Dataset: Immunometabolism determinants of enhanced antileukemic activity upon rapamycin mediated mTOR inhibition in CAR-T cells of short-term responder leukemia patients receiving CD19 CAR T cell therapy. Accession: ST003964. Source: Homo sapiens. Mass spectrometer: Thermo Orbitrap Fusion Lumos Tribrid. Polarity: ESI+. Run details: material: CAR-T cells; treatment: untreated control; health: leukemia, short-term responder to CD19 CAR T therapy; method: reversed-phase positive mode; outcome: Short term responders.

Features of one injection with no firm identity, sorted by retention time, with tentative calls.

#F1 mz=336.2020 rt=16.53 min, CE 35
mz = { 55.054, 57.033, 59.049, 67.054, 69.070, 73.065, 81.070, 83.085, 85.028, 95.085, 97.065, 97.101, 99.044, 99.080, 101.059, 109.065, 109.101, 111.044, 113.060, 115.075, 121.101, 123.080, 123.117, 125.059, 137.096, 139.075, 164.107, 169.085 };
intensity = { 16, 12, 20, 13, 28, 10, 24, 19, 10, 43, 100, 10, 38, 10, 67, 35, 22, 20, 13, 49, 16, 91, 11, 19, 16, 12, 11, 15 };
annotation = ["C4H7+", "C3H5O+", "C3H7O+", "C5H7+", "C5H9+", "C4H9O+", "C6H9+", "C6H11+", "C4H5O2+", "C7H11+", "C6H9O+", "C7H13+", "C5H7O2+", "C6H11O+", "C5H9O2+", "C7H9O+", "C8H13+", "C6H7O2+", "C6H9O2+", "C6H11O2+", "C9H13+", "C8H11O+", "C9H15+", "C7H9O2+", "C9H13O+", "C8H11O2+", "C10H14NO+", "C9H13O3+"]
-> C15H30NO7+; most likely C15H26O7 as [M+NH4]+. No structure assigned. Estimated probability 0.86.

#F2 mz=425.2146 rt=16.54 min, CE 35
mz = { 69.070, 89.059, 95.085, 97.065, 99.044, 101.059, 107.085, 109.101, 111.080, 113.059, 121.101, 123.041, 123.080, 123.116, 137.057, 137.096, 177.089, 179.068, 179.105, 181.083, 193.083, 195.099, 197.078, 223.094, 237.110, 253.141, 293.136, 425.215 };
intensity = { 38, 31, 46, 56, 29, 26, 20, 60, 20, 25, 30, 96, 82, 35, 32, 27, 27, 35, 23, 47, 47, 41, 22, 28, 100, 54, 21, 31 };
annotation = ["C5H9+", "C4H9O2+", "C7H11+", "C6H9O+", "C5H7O2+", "C5H9O2+", "C8H11+", "C8H13+", "C7H11O+", "C6H9O2+", "C9H13+", "C5H8NaO2+", "C8H11O+", "C9H15+", "C6H10NaO2+", "C9H13O+", "C9H14NaO2+", "C8H12NaO3+", "", "C8H14NaO3+", "C9H14NaO3+", "C9H16NaO3+", "C8H14NaO4+", "C10H16NaO4+", "C11H18NaO4+", "C12H22NaO4+", "C14H22NaO5+", "C20H34NaO8+ precursor"]
-> Ion formula probably C20H34NaO8+. Estimated probability 0.62.

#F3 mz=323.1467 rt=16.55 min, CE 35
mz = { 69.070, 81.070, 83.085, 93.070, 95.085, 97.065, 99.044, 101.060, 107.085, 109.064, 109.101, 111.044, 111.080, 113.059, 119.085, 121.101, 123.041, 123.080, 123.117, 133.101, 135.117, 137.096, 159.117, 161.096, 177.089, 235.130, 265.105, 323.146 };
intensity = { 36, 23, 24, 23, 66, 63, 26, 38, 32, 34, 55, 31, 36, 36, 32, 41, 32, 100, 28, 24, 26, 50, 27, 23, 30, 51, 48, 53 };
annotation = ["C5H9+", "C6H9+", "C6H11+", "C7H9+", "C7H11+", "C6H9O+", "C5H7O2+", "C5H9O2+", "C8H11+", "C7H9O+", "C8H13+", "C6H7O2+", "C7H11O+", "C6H9O2+", "C9H11+", "C9H13+", "C5H8NaO2+", "C8H11O+", "C9H15+", "C10H13+", "C10H15+", "C9H13O+", "C12H15+", "C11H13O+", "C9H14NaO2+", "C12H20NaO3+ (loss of C3H4O3)", "C12H18NaO5+ (loss of C3H6O)", "C15H24NaO6+ precursor"]
-> C15H24NaO6+; most likely C15H24O6 as [M+Na]+. No structure assigned. Estimated probability 0.73.

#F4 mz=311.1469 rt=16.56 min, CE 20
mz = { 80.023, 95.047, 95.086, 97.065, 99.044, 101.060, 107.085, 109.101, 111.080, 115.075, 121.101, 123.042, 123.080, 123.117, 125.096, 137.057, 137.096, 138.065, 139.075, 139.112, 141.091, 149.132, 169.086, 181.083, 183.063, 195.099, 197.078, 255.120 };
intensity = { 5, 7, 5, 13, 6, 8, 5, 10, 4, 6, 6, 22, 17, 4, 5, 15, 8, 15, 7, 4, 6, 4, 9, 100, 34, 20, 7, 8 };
annotation = ["", "C4H8NaO+", "C7H11+", "C6H9O+", "C5H7O2+", "C5H9O2+", "C8H11+", "C8H13+", "C7H11O+", "C6H11O2+", "C9H13+", "C5H8NaO2+", "C8H11O+", "C9H15+", "C8H13O+", "C6H10NaO2+", "C9H13O+", "", "C8H11O2+", "C9H15O+", "C8H13O2+", "C11H17+", "C9H13O3+", "C8H14NaO3+", "C7H12NaO4+", "C9H16NaO3+", "C8H14NaO4+", "C11H20NaO5+ (loss of C3H4O)"]
-> C14H24NaO6+; most likely C14H24O6 as [M+Na]+. No structure assigned. A better scan would help confirm this. Estimated probability 0.81.

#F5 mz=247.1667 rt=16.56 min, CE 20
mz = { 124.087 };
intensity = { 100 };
annotation = ["C6H10N3+"]
-> Ion formula probably C12H19N6+. Estimated probability 0.74.

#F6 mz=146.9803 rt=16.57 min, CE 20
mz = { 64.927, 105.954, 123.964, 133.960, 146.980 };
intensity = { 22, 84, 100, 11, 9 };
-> Reads as inorganic or metal-containing ion. Estimated probability 0.80.

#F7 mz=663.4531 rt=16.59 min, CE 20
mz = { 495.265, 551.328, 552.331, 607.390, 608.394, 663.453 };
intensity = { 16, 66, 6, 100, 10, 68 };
annotation = ["C30H40O4P+", "C34H48O4P+", "", "C38H56O4P+ (loss of C4H8)", "", "C42H64O4P+ precursor"]
-> Likely Tris(2,4-di-tert-butylphenyl)phosphate, CC(C)(C)c1ccc(OP(=O)(Oc2ccc(C(C)(C)C)cc2C(C)(C)C)Oc2ccc(C(C)(C)C)cc2C(C)(C)C)c(C(C)(C)C)c1 (C42H63O4P, [M+H]+). Estimated probability 0.77.
Chance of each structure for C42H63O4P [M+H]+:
Tris(2,4-di-tert-butylphenyl)phosphate, CC(C)(C)c1ccc(OP(=O)(Oc2ccc(C(C)(C)C)cc2C(C)(C)C)Oc2ccc(C(C)(C)C)cc2C(C)(C)C)c(C(C)(C)C)c1 (0.77)
other (0.23)

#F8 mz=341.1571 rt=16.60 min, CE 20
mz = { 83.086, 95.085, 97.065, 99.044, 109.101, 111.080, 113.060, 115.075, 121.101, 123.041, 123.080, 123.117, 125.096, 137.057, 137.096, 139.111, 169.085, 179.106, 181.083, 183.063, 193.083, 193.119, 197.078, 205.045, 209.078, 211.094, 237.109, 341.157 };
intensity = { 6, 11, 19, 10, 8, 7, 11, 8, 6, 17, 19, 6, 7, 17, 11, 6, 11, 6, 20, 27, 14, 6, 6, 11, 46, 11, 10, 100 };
annotation = ["C6H11+", "C7H11+", "C6H9O+", "C5H7O2+", "C8H13+", "C7H11O+", "C6H9O2+", "C6H11O2+", "C9H13+", "C5H8NaO2+", "C8H11O+", "C9H15+", "C8H13O+", "C6H10NaO2+", "C9H13O+", "C9H15O+", "C9H13O3+", "C11H15O2+", "C8H14NaO3+", "C7H12NaO4+", "C9H14NaO3+", "C10H18NaO2+", "C8H14NaO4+", "", "C9H14NaO4+", "C9H16NaO4+", "C11H18NaO4+", "C15H26NaO7+ precursor"]
-> C15H26NaO7+; most likely C15H26O7 as [M+Na]+. No structure assigned. Estimated probability 0.76.

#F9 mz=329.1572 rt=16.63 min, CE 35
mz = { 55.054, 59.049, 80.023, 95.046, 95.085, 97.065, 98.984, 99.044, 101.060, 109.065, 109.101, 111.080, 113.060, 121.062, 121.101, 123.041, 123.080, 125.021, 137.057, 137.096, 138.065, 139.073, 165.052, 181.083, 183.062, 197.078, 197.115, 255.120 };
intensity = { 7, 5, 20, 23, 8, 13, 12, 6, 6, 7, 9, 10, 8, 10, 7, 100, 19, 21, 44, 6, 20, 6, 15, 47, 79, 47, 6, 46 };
annotation = ["C4H7+", "C3H7O+", "", "C4H8NaO+", "C7H11+", "C6H9O+", "", "C5H7O2+", "C5H9O2+", "C7H9O+", "C8H13+", "C7H11O+", "C6H9O2+", "C6H10NaO+", "C9H13+", "C5H8NaO2+", "C8H11O+", "C4H6NaO3+", "C6H10NaO2+", "C9H13O+", "", "C6H12NaO2+", "C7H10NaO3+", "C8H14NaO3+", "C7H12NaO4+", "C8H14NaO4+", "C9H18NaO3+", "C11H20NaO5+ (loss of C3H6O2)"]
-> Ion formula probably C14H26NaO7+. Another ion of the same compound would help confirm this. Estimated probability 0.84.

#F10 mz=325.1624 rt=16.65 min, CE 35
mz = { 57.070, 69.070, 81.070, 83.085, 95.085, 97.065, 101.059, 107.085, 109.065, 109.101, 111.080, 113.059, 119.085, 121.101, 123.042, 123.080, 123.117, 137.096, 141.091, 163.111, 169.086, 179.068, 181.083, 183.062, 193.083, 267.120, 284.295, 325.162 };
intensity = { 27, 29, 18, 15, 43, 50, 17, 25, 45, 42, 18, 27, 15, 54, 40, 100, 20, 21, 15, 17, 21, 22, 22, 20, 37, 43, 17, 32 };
annotation = ["C4H9+", "C5H9+", "C6H9+", "C6H11+", "C7H11+", "C6H9O+", "C5H9O2+", "C8H11+", "C7H9O+", "C8H13+", "C7H11O+", "C6H9O2+", "C9H11+", "C9H13+", "C5H8NaO2+", "C8H11O+", "C9H15+", "C9H13O+", "C8H13O2+", "C11H15O+", "C9H13O3+", "C8H12NaO3+", "C8H14NaO3+", "C7H12NaO4+", "C9H14NaO3+", "C12H20NaO5+ (loss of C3H6O)", "", "C15H26NaO6+ precursor"]
-> Ion formula probably C15H26NaO6+. The call may need more than this one scan. Estimated probability 0.63.

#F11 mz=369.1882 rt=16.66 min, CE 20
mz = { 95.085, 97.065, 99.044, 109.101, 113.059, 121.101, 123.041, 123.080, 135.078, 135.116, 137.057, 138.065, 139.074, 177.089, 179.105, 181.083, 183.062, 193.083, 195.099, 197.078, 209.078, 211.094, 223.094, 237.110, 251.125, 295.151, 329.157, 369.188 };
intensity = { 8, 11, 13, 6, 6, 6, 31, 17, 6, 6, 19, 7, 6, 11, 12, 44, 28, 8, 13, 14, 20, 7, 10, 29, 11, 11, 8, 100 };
annotation = ["C7H11+", "C6H9O+", "C5H7O2+", "C8H13+", "C6H9O2+", "C9H13+", "C5H8NaO2+", "C8H11O+", "C7H12NaO+", "C10H15+", "C6H10NaO2+", "", "C8H11O2+", "C9H14NaO2+", "", "C8H14NaO3+", "C7H12NaO4+", "C9H14NaO3+", "C9H16NaO3+", "C8H14NaO4+", "C9H14NaO4+", "C9H16NaO4+", "C10H16NaO4+", "C11H18NaO4+", "C12H20NaO4+", "C14H24NaO5+ (loss of C3H6O2)", "C14H26NaO7+ (loss of C3H4)", "C17H30NaO7+ precursor"]
-> C17H30NaO7+; most likely C17H30O7 as [M+Na]+. No structure assigned. Estimated probability 0.87.

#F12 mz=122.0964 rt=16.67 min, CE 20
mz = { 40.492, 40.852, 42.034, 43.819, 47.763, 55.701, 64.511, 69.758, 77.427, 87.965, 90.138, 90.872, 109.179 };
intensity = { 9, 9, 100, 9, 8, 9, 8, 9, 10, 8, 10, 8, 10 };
annotation = ["", "", "C2H4N+ (loss of C6H8)", "", "", "", "", "", "", "", "", "", ""]
-> C8H12N+; most likely C8H11N as [M+H]+. No structure assigned. Estimated probability 0.71.
Chance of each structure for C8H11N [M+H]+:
3,5-Xylidine, Cc1cc(C)cc(N)c1 (0.26)
2,5-Xylidine, Cc1ccc(C)c(N)c1 (0.03)
other (0.71)

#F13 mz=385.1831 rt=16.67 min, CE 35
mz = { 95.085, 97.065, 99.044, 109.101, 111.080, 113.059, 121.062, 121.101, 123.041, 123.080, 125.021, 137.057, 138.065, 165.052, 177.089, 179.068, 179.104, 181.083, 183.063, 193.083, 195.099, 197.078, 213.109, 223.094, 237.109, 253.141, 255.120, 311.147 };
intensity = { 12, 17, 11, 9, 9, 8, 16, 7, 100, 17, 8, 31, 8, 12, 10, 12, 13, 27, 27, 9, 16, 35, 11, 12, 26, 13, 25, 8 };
annotation = ["C7H11+", "C6H9O+", "C5H7O2+", "C8H13+", "C7H11O+", "C6H9O2+", "C6H10NaO+", "C9H13+", "C5H8NaO2+", "C8H11O+", "C4H6NaO3+", "C6H10NaO2+", "", "C7H10NaO3+", "C9H14NaO2+", "C8H12NaO3+", "C9H16NaO2+", "C8H14NaO3+", "C7H12NaO4+", "C9H14NaO3+", "C9H16NaO3+", "C8H14NaO4+", "C9H18NaO4+", "C10H16NaO4+", "C11H18NaO4+", "C12H22NaO4+", "C11H20NaO5+", "C16H23O6+ (loss of CH7NaO2)"]
-> Ion formula probably C17H30NaO8+. Estimated probability 0.62.

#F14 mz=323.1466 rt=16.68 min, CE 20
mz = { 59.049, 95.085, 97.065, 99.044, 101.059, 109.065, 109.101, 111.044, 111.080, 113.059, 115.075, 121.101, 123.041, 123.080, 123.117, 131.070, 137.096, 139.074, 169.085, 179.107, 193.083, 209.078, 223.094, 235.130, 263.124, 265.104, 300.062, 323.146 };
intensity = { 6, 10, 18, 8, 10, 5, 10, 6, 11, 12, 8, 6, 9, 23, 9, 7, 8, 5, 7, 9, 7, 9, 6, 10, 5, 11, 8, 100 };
annotation = ["C3H7O+", "C7H11+", "C6H9O+", "C5H7O2+", "C5H9O2+", "C7H9O+", "C8H13+", "C6H7O2+", "C7H11O+", "C6H9O2+", "C6H11O2+", "C9H13+", "C5H8NaO2+", "C8H11O+", "C9H15+", "C6H11O3+", "C9H13O+", "C8H11O2+", "C9H13O3+", "C11H15O2+", "C9H14NaO3+", "C9H14NaO4+", "C10H16NaO4+", "C12H20NaO3+ (loss of C3H4O3)", "C13H20NaO4+ (loss of C2H4O2)", "C12H18NaO5+ (loss of C3H6O)", "", "C15H24NaO6+ precursor"]
-> Ion formula probably C15H24NaO6+. Estimated probability 0.70.

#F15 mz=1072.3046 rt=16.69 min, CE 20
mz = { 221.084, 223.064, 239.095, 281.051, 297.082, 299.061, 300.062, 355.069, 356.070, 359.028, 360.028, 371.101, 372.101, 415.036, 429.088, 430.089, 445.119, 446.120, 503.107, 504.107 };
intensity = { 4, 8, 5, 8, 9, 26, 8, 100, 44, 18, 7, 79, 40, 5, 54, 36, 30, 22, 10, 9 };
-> Reads as siloxane background ion. Estimated probability 0.95.

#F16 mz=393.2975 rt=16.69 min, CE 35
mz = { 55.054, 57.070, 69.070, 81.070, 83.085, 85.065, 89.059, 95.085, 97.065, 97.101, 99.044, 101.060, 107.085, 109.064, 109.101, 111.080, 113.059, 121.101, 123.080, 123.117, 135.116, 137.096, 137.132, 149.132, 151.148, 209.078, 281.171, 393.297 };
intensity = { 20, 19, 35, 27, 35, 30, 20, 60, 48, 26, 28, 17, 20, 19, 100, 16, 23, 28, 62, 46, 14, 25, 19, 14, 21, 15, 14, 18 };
annotation = ["C4H7+", "C4H9+", "C5H9+", "C6H9+", "C6H11+", "C5H9O+", "", "C7H11+", "C6H9O+", "C7H13+", "C5H7O2+", "C5H9O2+", "C8H11+", "C7H9O+", "C8H13+", "C7H11O+", "C6H9O2+", "C9H13+", "C8H11O+", "C9H15+", "C10H15+", "C9H13O+", "C10H17+", "C11H17+", "C11H19+", "C9H14NaO4+", "C14H26NaO4+", "C22H42NaO4+ precursor"]
-> Ion formula probably C22H42NaO4+. The call may need more than this one scan. Estimated probability 0.79.
Chance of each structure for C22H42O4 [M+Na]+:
Di(2-ethylhexyl) adipate, CCCCC(CC)COC(=O)CCCCC(=O)OCC(CC)CCCC (0.35)
Dioctyl adipate, CCCCCCCCOC(=O)CCCCC(=O)OCCCCCCCC (0.17)
bis(6-methylheptyl) hexanedioate, CC(C)CCCCCOC(=O)CCCCC(=O)OCCCCCC(C)C (0.05)
other (0.43)

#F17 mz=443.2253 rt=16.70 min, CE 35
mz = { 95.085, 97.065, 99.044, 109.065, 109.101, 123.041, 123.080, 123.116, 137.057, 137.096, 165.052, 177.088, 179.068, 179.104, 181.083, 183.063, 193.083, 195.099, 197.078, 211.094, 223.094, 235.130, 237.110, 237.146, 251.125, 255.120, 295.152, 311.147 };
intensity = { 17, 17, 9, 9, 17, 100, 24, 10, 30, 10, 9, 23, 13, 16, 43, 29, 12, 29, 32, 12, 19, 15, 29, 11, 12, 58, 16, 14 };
annotation = ["C7H11+", "C6H9O+", "C5H7O2+", "C7H9O+", "C8H13+", "C5H8NaO2+", "C8H11O+", "C9H15+", "C6H10NaO2+", "C9H13O+", "C7H10NaO3+", "C9H14NaO2+", "C8H12NaO3+", "C9H16NaO2+", "C8H14NaO3+", "C7H12NaO4+", "C9H14NaO3+", "C9H16NaO3+", "C8H14NaO4+", "C9H16NaO4+", "C10H16NaO4+", "C12H20NaO3+", "C11H18NaO4+", "C12H22NaO3+", "C12H20NaO4+", "C11H20NaO5+", "C14H24NaO5+", "C14H24NaO6+"]
-> Ion formula probably C20H36NaO9+. A better scan would help confirm this. Estimated probability 0.72.

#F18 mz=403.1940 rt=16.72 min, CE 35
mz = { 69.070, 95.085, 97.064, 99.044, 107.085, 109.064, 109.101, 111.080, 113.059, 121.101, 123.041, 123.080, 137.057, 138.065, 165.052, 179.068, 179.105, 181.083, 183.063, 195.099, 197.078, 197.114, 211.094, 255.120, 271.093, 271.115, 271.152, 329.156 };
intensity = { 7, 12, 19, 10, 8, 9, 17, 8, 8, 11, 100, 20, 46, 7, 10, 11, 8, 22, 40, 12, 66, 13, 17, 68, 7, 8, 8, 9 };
annotation = ["C5H9+", "C7H11+", "C6H9O+", "C5H7O2+", "C8H11+", "C7H9O+", "C8H13+", "C7H11O+", "C6H9O2+", "C9H13+", "C5H8NaO2+", "C8H11O+", "C6H10NaO2+", "", "C7H10NaO3+", "C8H12NaO3+", "C9H16NaO2+", "C8H14NaO3+", "C7H12NaO4+", "C9H16NaO3+", "C8H14NaO4+", "C9H18NaO3+", "C9H16NaO4+", "C11H20NaO5+", "", "C11H20NaO6+", "C12H24NaO5+", "C14H26NaO7+ (loss of C3H6O2)"]
-> Ion formula probably C17H32NaO9+. Estimated probability 0.64.

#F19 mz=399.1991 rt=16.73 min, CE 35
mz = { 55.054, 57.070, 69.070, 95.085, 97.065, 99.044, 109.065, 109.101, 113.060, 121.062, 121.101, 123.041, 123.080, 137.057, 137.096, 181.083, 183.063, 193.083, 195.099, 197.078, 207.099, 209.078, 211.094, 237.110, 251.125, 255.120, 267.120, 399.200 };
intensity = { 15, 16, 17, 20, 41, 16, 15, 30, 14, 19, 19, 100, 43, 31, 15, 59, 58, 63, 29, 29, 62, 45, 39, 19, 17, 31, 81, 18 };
annotation = ["C4H7+", "C4H9+", "C5H9+", "C7H11+", "C6H9O+", "C5H7O2+", "C7H9O+", "C8H13+", "C6H9O2+", "C6H10NaO+", "C9H13+", "C5H8NaO2+", "C8H11O+", "C6H10NaO2+", "C9H13O+", "C8H14NaO3+", "C7H12NaO4+", "C9H14NaO3+", "C9H16NaO3+", "C8H14NaO4+", "C10H16NaO3+", "C9H14NaO4+", "C9H16NaO4+", "C11H18NaO4+", "C12H20NaO4+", "C11H20NaO5+", "C12H20NaO5+", "C18H32NaO8+ precursor"]
-> C18H32NaO8+; most likely C18H32O8 as [M+Na]+. No structure assigned. Estimated probability 0.86.
